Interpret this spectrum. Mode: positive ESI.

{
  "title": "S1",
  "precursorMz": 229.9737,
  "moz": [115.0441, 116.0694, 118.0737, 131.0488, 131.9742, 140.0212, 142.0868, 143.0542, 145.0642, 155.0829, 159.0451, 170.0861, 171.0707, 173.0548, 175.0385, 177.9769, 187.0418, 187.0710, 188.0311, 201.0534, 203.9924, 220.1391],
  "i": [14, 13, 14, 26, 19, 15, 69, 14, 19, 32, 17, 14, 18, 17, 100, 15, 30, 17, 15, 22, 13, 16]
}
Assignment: Not annotated. RT 0.3 min.

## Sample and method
Sample origin: Citrus sinensis
Acquired on: maXis 4G
Preparation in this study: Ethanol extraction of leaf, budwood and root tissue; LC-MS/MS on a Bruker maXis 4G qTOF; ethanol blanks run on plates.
Sample: material: Budwood; strain: Ruby Red scion; genotype: rootstock 897 (Cleo x Flying Dragon Trifoliate); setting: orchard grove; extract: ethanol; health: Sick; disease rating: 3
Dataset: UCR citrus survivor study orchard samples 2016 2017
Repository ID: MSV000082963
